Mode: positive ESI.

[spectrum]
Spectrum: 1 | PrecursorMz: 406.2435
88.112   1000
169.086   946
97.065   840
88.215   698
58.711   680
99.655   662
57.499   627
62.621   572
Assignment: Tentative composition C19H36NO8+. This scan alone may not settle the call. Some main peaks are unassigned, so the spectrum may be mixed. Retention 2 s. Collision energy 30.

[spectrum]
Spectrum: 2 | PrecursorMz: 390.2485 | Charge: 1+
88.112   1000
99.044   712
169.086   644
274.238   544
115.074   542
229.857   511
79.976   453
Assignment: Main product ions: 99.044 C5H7O2+, 88.112 C5H14N+. Tentative composition C19H36NO7+. Retention 2 s. Collision energy 30.

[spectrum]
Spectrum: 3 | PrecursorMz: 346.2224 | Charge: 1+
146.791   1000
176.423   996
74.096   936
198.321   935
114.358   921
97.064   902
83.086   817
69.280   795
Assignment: Assigned ions: 97.064 C6H9O+, 83.086 C6H11+, 74.096 C4H12N+. Tentative composition C17H32NO6+. Some main peaks are unassigned, so the spectrum may be mixed. Retention 2 s. Collision energy 30.

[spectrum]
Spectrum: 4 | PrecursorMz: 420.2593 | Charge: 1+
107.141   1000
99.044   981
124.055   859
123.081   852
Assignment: Tentative composition C20H38NO8+. This scan alone may not settle the call. Some main peaks are unassigned, so the spectrum may be mixed. Retention 2 s. Collision energy 30.

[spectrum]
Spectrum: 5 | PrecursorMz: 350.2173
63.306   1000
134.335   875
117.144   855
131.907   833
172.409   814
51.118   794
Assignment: The ion is C16H32NO7+. This scan alone may not settle the call. Some main peaks are unassigned, so the spectrum may be mixed. Retention 2 s. Collision energy 30.

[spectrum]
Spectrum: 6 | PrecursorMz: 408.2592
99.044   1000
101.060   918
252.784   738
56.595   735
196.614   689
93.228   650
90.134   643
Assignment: Tentative composition C19H38NO8+. This scan alone may not settle the call. Some main peaks are unassigned, so the spectrum may be mixed. Retention 2 s. Collision energy 30.

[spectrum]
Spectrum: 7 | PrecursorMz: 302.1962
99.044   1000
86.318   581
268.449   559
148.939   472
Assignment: Tentative composition C15H28NO5+. This scan alone may not settle the call. Some main peaks are unassigned, so the spectrum may be mixed. Retention 2 s. Collision energy 30.

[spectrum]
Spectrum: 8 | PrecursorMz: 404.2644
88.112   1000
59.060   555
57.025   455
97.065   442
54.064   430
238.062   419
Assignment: Tentative composition C20H38NO7+. This scan alone may not settle the call. Some main peaks are unassigned, so the spectrum may be mixed. Retention 2 s. Collision energy 30.

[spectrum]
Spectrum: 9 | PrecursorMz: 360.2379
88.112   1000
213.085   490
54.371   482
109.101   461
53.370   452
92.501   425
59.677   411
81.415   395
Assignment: Fragments: 109.101 C8H13+, 88.112 C5H14N+. Tentative composition C18H34NO6+. Some main peaks are unassigned, so the spectrum may be mixed. The spectrum may be mixed. Retention 2 s. Collision energy 30.

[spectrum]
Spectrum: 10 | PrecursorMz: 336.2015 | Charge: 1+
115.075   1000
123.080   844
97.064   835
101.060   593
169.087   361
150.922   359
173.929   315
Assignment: Main product ions: 123.080 C8H11O+, 115.075 C6H11O2+. C15H30NO7+; most likely C15H26O7 as [M+NH4]+. No structure assigned. Retention 2 s. Collision energy 30.

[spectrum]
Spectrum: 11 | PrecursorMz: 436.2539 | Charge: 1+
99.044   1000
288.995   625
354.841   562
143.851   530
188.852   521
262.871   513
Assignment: Tentative composition C20H38NO9+. This scan alone may not settle the call. Some main peaks are unassigned, so the spectrum may be mixed. Retention 3 s. Collision energy 30.

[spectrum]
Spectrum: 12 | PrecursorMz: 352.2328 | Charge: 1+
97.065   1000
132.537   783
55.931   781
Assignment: The ion is C16H34NO7+. Another ion of the same compound would help confirm this. Some main peaks are unassigned, so the spectrum may be mixed. Retention 3 s. Collision energy 30.

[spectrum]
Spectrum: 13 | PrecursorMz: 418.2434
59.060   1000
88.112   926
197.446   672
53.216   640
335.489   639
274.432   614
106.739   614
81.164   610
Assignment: Tentative composition C20H36NO8+. Another ion of the same compound would help confirm this. Some main peaks are unassigned, so the spectrum may be mixed. Retention 3 s. Collision energy 30.

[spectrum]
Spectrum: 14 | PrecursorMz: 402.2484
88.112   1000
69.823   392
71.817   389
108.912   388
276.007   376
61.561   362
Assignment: Tentative composition C20H36NO7+. Another ion of the same compound would help confirm this. Some main peaks are unassigned, so the spectrum may be mixed. The spectrum may be mixed. Retention 3 s. Collision energy 30.

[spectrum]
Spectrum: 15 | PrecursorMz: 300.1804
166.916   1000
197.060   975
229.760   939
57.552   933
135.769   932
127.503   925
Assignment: Tentative composition C15H26NO5+. This scan alone may not settle the call. Some main peaks are unassigned, so the spectrum may be mixed. Retention 3 s. Collision energy 30.

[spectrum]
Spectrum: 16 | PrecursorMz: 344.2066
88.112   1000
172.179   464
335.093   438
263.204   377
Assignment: Tentative composition C17H30NO6+. This scan alone may not settle the call. Some main peaks are unassigned, so the spectrum may be mixed. The spectrum may be mixed. Retention 3 s. Collision energy 30.

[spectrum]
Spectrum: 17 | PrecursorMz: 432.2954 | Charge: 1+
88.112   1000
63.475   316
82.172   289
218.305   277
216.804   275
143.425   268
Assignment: Tentative composition C22H42NO7+. This scan alone may not settle the call. Some main peaks are unassigned, so the spectrum may be mixed. The spectrum may be mixed. Retention 3 s. Collision energy 30.

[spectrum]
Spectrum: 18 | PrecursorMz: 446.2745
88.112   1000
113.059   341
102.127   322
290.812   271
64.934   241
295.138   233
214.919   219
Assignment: Tentative composition C22H40NO8+. This scan alone may not settle the call. The spectrum may be mixed. Retention 3 s. Collision energy 30.

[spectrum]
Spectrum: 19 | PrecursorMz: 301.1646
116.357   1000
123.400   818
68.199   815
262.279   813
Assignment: Tentative composition C15H25O6+. This scan alone may not settle the call. Some main peaks are unassigned, so the spectrum may be mixed. Retention 3 s. Collision energy 30.

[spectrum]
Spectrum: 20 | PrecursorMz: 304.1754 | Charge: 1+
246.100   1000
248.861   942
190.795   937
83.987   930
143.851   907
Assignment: Tentative composition C14H26NO6+. This scan alone may not settle the call. Some main peaks are unassigned, so the spectrum may be mixed. Retention 3 s. Collision energy 30.

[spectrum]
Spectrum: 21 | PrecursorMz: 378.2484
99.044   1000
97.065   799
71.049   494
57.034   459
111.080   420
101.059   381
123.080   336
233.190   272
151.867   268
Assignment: Fragment formulas: 99.044 C5H7O2+, 97.065 C6H9O+, 71.049 C4H7O+. C18H36NO7+; most likely C18H32O7 as [M+NH4]+. No structure assigned. The spectrum may be mixed. Retention 3 s. Collision energy 30.

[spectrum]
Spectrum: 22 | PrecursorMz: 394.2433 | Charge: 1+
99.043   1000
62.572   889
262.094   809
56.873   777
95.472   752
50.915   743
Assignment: Tentative composition C18H36NO8+. Another ion of the same compound would help confirm this. Some main peaks are unassigned, so the spectrum may be mixed. Retention 3 s. Collision energy 30.

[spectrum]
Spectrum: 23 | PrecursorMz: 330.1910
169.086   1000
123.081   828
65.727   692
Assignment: Fragment formulas: 169.086 C9H13O3+, 123.081 C8H11O+. Tentative composition C16H28NO6+. The spectrum may be mixed. Retention 4 s. Collision energy 30.

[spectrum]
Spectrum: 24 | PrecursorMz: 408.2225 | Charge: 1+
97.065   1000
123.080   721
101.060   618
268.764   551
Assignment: Tentative composition C18H34NO9+. Another ion of the same compound would help confirm this. The spectrum may be mixed. Retention 4 s. Collision energy 30.

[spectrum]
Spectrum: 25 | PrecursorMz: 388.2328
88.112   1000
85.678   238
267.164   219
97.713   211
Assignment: Tentative composition C19H34NO7+. Another ion of the same compound would help confirm this. The spectrum may be mixed. Retention 4 s. Collision energy 30.

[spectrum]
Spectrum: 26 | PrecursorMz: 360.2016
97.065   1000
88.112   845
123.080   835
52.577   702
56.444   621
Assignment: Tentative composition C17H30NO7+. This scan alone may not settle the call. The spectrum may be mixed. Retention 4 s. Collision energy 30.

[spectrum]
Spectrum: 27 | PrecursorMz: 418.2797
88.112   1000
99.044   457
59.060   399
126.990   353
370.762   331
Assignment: Tentative composition C21H40NO7+. This scan alone may not settle the call. The spectrum may be mixed. Retention 4 s. Collision energy 30.

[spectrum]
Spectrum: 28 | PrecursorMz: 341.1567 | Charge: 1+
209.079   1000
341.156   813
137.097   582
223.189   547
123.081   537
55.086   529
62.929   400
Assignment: Tentative composition C15H26NaO7+. This scan alone may not settle the call. The spectrum may be mixed. Retention 4 s. Collision energy 30.

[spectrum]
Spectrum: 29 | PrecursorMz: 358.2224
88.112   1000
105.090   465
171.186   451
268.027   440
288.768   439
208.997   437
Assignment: Tentative composition C18H32NO6+. This scan alone may not settle the call. Some main peaks are unassigned, so the spectrum may be mixed. The spectrum may be mixed. Retention 4 s. Collision energy 30.

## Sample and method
Sample origin: Caenorhabditis elegans
Acquired on: Thermo Orbitrap ID-X Tribrid
Study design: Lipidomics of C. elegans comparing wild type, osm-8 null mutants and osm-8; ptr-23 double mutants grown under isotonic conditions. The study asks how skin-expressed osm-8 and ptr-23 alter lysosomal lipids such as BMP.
Medium: NGM plates with OP50, 51 mM NaCl
Time: day 1 adult
Material: whole worms (day 1 adults)
Method: positive mode lipidomics, C18
Genotype: osm-8(dr170) mutant
Title: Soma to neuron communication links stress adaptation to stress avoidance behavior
